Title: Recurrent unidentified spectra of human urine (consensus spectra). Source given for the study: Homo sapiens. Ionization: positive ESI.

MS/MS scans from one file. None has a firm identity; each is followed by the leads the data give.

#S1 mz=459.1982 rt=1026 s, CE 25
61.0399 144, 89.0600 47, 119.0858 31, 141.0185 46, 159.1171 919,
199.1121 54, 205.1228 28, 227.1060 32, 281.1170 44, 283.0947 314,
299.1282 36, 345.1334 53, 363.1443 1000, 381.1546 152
Tentative composition C20H31N2O10+. Estimated probability 0.72.
Fragment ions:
89.0600 = C4H9O2+
141.0185 = C6H5O4+
159.1171 = C12H15+
199.1121 = C14H15O+
281.1170 = C18H17O3+ (C2H14N2O7 lost)
345.1334 = C19H21O6+ (CH10N2O4 lost)
363.1443 = C19H23O7+ (CH8N2O3 lost)
381.1546 = C19H25O8+ (CH6N2O2 lost)

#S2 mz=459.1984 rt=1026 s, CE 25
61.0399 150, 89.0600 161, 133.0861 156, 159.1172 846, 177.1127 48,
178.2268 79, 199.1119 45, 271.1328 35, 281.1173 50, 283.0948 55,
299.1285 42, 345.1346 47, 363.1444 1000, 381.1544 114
Tentative composition C20H31N2O10+. This scan alone may not settle the call. Estimated probability 0.70.
Fragment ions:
89.0600 = C4H9O2+
133.0861 = C6H13O3+
159.1172 = C12H15+
177.1127 = C8H17O4+
199.1119 = C14H15O+
281.1173 = C18H17O3+ (C2H14N2O7 lost)
299.1285 = C18H19O4+ (C2H12N2O6 lost)
345.1346 = C19H21O6+ (CH10N2O4 lost)
363.1444 = C19H23O7+ (CH8N2O3 lost)
381.1544 = C19H25O8+ (CH6N2O2 lost)

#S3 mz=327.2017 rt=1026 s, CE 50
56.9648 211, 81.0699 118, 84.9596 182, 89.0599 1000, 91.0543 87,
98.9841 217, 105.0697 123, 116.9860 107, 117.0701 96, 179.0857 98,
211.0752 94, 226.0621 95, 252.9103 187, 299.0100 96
[M+H]+ of C14H30O8; best candidate, uncertain: heptaethylene glycol, OCCOCCOCCOCCOCCOCCOCCO. Estimated probability 0.62.
Structure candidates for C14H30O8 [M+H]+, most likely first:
0.62 heptaethylene glycol, OCCOCCOCCOCCOCCOCCOCCO
0.38 none of these
Fragment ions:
81.0699 = C6H9+
89.0599 = C4H9O2+
91.0543 = C7H7+
105.0697 = C8H9+
117.0701 = C9H9+

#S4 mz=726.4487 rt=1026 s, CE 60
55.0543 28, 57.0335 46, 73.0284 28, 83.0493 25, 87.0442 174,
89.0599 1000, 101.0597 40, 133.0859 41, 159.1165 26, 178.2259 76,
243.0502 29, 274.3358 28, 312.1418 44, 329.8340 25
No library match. No formula scored well. Small ions: 89.0599 C4H9O2+, 87.0442 C4H7O2+. Possible markers: 89.0599 (polyethylene glycol unit).

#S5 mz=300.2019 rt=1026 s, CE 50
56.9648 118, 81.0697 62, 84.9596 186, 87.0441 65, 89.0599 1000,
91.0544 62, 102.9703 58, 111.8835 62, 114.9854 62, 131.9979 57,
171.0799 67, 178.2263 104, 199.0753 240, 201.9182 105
[M+NH4]+ of C12H26O7, probably Hexaethylene glycol, OCCOCCOCCOCCOCCOCCO. Likely class: Organooxygen compounds. This scan alone may not settle the call. Estimated probability 0.83.
Structure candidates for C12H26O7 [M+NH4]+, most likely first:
0.83 Hexaethylene glycol, OCCOCCOCCOCCOCCOCCO
0.17 none of these
Fragment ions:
81.0697 = C6H9+
87.0441 = C4H7O2+
89.0599 = C4H9O2+ (piece *CCOCCO)
91.0544 = C7H7+

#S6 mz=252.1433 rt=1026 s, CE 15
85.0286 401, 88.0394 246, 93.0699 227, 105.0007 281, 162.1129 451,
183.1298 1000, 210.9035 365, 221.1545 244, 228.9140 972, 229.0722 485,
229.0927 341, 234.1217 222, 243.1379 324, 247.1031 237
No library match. No formula scored well. Small ions: 162.1129 C7H16NO3+, 93.0699 C7H9+, 88.0394 C3H6NO2+.

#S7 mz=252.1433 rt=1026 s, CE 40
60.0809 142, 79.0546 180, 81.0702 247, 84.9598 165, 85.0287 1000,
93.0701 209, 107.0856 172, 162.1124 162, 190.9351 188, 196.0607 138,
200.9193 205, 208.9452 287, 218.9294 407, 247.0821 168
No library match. No formula scored well. Small ions: 162.1124 C7H16NO3+, 107.0856 C8H11+, 93.0701 C7H9+, 81.0702 C6H9+, 79.0546 C6H7+, 60.0809 C3H10N+.

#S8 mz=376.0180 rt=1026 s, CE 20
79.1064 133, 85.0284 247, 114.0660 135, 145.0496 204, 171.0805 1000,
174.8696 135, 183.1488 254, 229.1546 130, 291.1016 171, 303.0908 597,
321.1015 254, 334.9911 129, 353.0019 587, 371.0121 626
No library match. No formula scored well. Small ions: 145.0496 C6H9O4+, 114.0660 C4H8N3O+, 85.0284 C4H5O2+.

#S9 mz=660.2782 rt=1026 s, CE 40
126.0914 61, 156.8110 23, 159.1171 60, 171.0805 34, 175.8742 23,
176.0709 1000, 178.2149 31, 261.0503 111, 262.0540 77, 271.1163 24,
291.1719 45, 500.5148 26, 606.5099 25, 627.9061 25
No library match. No formula scored well. Small ions: 159.1171 C12H15+, 126.0914 C7H12NO+.

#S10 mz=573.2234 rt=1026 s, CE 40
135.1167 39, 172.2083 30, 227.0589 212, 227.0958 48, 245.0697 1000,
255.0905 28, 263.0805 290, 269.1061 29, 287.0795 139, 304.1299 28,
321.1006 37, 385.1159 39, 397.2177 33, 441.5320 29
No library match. Formula candidates: C24H37N4O10S+ 0.10.

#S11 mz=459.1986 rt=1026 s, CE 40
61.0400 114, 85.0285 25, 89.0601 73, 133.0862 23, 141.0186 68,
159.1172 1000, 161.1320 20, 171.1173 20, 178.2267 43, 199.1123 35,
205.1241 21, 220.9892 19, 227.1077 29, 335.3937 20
Tentative composition C20H31N2O10+. This scan alone may not settle the call. Estimated probability 0.70.
Fragment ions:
89.0601 = C4H9O2+
141.0186 = C6H5O4+
159.1172 = C12H15+

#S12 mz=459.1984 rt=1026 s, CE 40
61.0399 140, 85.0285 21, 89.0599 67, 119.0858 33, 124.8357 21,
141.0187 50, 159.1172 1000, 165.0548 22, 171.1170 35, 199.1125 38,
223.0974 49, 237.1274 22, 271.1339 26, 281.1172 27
Tentative composition C20H31N2O10+. This scan alone may not settle the call. Estimated probability 0.70.
Fragment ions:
89.0599 = C4H9O2+
141.0187 = C6H5O4+
159.1172 = C12H15+
223.0974 = C12H15O4+

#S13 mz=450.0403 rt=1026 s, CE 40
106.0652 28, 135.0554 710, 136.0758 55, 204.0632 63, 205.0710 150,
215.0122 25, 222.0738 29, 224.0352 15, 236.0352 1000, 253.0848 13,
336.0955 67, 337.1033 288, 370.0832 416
[M+H]+ of C16H14F3N3O5S2; a weak lead is Cc1c(OCC(F)(F)F)ccnc1CSc1nc2ccc(OS(=O)(=O)O)cc2[nH]1 or something close to it. Likely class: Benzimidazoles. Estimated probability 0.52.
Structure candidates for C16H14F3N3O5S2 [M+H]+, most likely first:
0.39 Cc1c(OCC(F)(F)F)ccnc1CSc1nc2ccc(OS(=O)(=O)O)cc2[nH]1
0.29 Cc1c(OCC(F)(F)F)ccnc1CSc1nc2c(OS(=O)(=O)O)cccc2[nH]1
0.32 none of these
Fragment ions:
135.0554 = C7H7N2O+
136.0758 = C8H10NO+
336.0955 = C16H13F3N3O2+ (H2O3S2 lost)
337.1033 = C16H14F3N3O2+•
370.0832 = C16H15F3N3O2S+ (SO3 lost)

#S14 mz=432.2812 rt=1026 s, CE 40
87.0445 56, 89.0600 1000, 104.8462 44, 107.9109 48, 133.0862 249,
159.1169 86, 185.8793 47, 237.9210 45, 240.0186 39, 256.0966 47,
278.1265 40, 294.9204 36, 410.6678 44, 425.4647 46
[M+NH4]+ of C18H38O10, probably Nonaethylene glycol, OCCOCCOCCOCCOCCOCCOCCOCCOCCO. This scan alone may not settle the call. Estimated probability 0.81.
Structure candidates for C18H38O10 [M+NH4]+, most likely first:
0.81 Nonaethylene glycol, OCCOCCOCCOCCOCCOCCOCCOCCOCCO
0.19 none of these
Fragment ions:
87.0445 = C4H7O2+
89.0600 = C4H9O2+ (piece *CCOCCO)
133.0862 = C6H13O3+ (piece *CCOCCOCCO)
159.1169 = C12H15+

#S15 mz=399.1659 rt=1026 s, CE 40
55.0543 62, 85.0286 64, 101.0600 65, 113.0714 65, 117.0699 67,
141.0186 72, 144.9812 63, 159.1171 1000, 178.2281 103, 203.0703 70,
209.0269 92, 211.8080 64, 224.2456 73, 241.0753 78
Ion C19H27O9+, likely [M+H]+ of C19H26O9; structure open. This scan alone may not settle the call. Estimated probability 0.92.
Fragment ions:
55.0543 = C4H7+
85.0286 = C4H5O2+
101.0600 = C5H9O2+
117.0699 = C9H9+
141.0186 = C6H5O4+
159.1171 = C12H15+
203.0703 = C12H11O3+ (C7H16O6 lost)

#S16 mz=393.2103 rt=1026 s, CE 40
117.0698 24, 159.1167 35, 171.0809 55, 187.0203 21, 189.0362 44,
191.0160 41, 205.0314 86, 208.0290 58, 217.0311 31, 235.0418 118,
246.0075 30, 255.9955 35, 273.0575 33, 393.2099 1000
Tentative composition C16H34NaO9+. This ion alone may not settle the call.

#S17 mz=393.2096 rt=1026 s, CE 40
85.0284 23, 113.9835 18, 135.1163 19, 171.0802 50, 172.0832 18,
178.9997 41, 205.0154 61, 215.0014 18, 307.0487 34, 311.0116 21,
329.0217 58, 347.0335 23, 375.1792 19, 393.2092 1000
Tentative composition C16H34NaO9+. This ion alone may not settle the call.

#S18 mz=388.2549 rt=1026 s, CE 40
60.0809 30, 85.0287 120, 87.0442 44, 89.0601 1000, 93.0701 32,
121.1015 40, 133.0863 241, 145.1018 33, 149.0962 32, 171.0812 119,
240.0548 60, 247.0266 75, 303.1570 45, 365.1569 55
[M+NH4]+ of C16H34O9, probably Octaethylene glycol, OCCOCCOCCOCCOCCOCCOCCOCCO. Likely class: Organooxygen compounds. Estimated probability 0.84.
Structure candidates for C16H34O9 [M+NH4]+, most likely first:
0.84 Octaethylene glycol, OCCOCCOCCOCCOCCOCCOCCOCCO
0.16 none of these
Fragment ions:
85.0287 = C4H5O2+
87.0442 = C4H7O2+
89.0601 = C4H9O2+ (piece *CCOCCO)
133.0863 = C6H13O3+ (piece *CCOCCOCCO)
171.0812 = C12H11O+

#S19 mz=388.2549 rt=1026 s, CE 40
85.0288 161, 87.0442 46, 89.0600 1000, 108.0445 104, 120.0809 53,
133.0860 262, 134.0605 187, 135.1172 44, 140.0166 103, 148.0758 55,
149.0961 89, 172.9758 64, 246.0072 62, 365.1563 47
[M+NH4]+ of C16H34O9, probably Octaethylene glycol, OCCOCCOCCOCCOCCOCCOCCOCCO. Estimated probability 0.85.
Structure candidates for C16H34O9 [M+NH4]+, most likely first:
0.85 Octaethylene glycol, OCCOCCOCCOCCOCCOCCOCCOCCO
0.15 none of these
Fragment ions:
85.0288 = C4H5O2+
87.0442 = C4H7O2+
89.0600 = C4H9O2+ (piece *CCOCCO)
133.0860 = C6H13O3+ (piece *CCOCCOCCO)
135.1172 = C10H15+
149.0961 = C10H13O+

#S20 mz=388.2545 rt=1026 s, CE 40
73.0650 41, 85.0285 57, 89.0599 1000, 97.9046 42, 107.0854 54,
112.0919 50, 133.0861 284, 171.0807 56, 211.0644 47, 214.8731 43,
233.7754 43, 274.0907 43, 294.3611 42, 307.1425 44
[M+NH4]+ of C16H34O9, probably Octaethylene glycol, OCCOCCOCCOCCOCCOCCOCCOCCO. Estimated probability 0.83.
Structure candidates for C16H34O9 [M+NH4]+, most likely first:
0.83 Octaethylene glycol, OCCOCCOCCOCCOCCOCCOCCOCCO
0.17 none of these
Fragment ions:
73.0650 = C4H9O+
85.0285 = C4H5O2+
89.0599 = C4H9O2+ (piece *CCOCCO)
107.0854 = C8H11+
133.0861 = C6H13O3+ (piece *CCOCCOCCO)
171.0807 = C12H11O+

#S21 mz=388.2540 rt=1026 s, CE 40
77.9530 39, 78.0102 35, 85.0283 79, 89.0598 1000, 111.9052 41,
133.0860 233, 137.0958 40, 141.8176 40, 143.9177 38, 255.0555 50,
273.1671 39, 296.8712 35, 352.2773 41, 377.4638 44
[M+NH4]+ of C16H34O9; best candidate, uncertain: Octaethylene glycol, OCCOCCOCCOCCOCCOCCOCCOCCO. Estimated probability 0.63.
Structure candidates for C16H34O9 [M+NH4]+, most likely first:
0.63 Octaethylene glycol, OCCOCCOCCOCCOCCOCCOCCOCCO
0.37 none of these
Fragment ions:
85.0283 = C4H5O2+
89.0598 = C4H9O2+
133.0860 = C6H13O3+

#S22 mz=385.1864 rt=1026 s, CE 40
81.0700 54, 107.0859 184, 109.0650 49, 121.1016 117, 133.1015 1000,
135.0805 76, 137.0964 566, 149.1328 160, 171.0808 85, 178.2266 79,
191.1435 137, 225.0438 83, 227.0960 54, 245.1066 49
Ion C19H29O8+, likely [M+H]+ of C19H28O8; structure open. Likely class: Fatty Acyls. Estimated probability 0.88.
Structure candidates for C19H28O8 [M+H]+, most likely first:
0.13 CC1=CC(=O)CC(C)(C)C1C=CC(C)OC1OC(C(=O)O)C(O)C(O)C1O (in silico)
0.87 none of these
Fragment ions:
81.0700 = C6H9+
107.0859 = C8H11+
109.0650 = C7H9O+
121.1016 = C9H13+
133.1015 = C10H13+
135.0805 = C9H11O+
137.0964 = C9H13O+
149.1328 = C11H17+
171.0808 = C12H11O+
191.1435 = C13H19O+ (C6H10O7 lost)

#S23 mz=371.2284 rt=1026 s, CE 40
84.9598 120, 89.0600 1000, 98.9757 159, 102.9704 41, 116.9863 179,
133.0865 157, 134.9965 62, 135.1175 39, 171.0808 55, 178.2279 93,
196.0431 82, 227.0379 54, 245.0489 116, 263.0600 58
Tentative composition C16H35O9+. This scan alone may not settle the call. Estimated probability 0.76.
Fragment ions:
89.0600 = C4H9O2+
133.0865 = C6H13O3+
171.0808 = C12H11O+

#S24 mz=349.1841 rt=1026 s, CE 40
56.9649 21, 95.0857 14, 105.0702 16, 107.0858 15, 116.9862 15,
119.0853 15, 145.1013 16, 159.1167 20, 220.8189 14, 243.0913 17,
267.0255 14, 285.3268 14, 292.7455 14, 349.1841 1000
Ion formula C14H30NaO8+; adduct and structure open. This ion alone may not settle the call.

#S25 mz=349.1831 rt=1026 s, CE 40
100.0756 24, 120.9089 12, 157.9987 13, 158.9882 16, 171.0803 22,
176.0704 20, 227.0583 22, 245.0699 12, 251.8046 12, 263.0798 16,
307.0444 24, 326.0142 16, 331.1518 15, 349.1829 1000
Tentative composition C14H30NaO8+. This ion alone may not settle the call.

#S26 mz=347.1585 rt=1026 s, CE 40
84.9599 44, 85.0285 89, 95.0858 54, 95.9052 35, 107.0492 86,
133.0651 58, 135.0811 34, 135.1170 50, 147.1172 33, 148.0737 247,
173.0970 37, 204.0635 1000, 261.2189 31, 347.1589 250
Tentative composition C16H24N2NaO5+. This scan alone may not settle the call. Estimated probability 0.75.
Fragment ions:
85.0285 = C4H5O2+
95.0858 = C7H11+
107.0492 = C7H7O+
133.0651 = C9H9O+
135.1170 = C10H15+
148.0737 = C7H11NNaO+ (C9H13NO4 lost)
204.0635 = C9H11NNaO3+ (C7H13NO2 lost)
347.1589 = C16H24N2NaO5+ (precursor)

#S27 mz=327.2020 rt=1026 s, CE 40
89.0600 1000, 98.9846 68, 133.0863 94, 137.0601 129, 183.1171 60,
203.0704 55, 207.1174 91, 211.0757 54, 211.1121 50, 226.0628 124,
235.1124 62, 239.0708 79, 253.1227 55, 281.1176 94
[M+H]+ of C14H30O8, probably heptaethylene glycol, OCCOCCOCCOCCOCCOCCOCCO. Likely class: Organooxygen compounds. Estimated probability 0.83.
Structure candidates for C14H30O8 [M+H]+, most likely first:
0.83 heptaethylene glycol, OCCOCCOCCOCCOCCOCCOCCO
0.17 none of these
Fragment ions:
89.0600 = C4H9O2+ (piece *CCOCCO)
133.0863 = C6H13O3+ (piece *CCOCCOCCO)
137.0601 = C8H9O2+ (C6H22O6 lost)

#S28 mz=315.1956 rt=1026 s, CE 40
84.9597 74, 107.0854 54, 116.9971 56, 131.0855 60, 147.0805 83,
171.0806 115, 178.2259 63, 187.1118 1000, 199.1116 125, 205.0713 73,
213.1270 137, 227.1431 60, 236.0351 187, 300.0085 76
[M+H]+ of C20H26O3; a weak lead is CC(C)c1ccc2c(c1)C(=O)CC1C(C)(C(=O)O)CCCC21C or something close to it. Estimated probability 0.57.
Structure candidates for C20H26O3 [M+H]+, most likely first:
0.39 CC(C)c1ccc2c(c1)C(=O)CC1C(C)(C(=O)O)CCCC21C
0.05 CCc1c(C)ccc2c1C(=O)CC1C(C)(C(=O)O)CCCC21C
0.56 none of these
Fragment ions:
107.0854 = C8H11+
131.0855 = C10H11+ (C10H16O3 lost)
147.0805 = C10H11O+ (C10H16O2 lost)
171.0806 = C12H11O+ (C8H16O2 lost)
187.1118 = C13H15O+ (C7H12O2 lost)
199.1116 = C14H15O+ (C6H12O2 lost)
213.1270 = C15H17O+ (C5H10O2 lost)
227.1431 = C16H19O+ (C4H8O2 lost)

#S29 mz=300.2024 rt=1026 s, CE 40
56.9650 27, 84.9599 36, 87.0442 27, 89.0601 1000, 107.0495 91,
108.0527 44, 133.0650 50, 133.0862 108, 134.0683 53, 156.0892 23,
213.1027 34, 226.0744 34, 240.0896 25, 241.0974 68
[M+NH4]+ of C12H26O7, probably Hexaethylene glycol, OCCOCCOCCOCCOCCOCCO. Likely class: Organooxygen compounds. Estimated probability 0.85.
Structure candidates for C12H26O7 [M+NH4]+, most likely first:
0.85 Hexaethylene glycol, OCCOCCOCCOCCOCCOCCO
0.15 none of these
Fragment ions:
89.0601 = C4H9O2+ (piece *CCOCCO)
107.0495 = C7H7O+ (C5H23NO6 lost)
133.0650 = C9H9O+ (C3H21NO6 lost)
133.0862 = C6H13O3+ (piece *CCOCCOCCO)
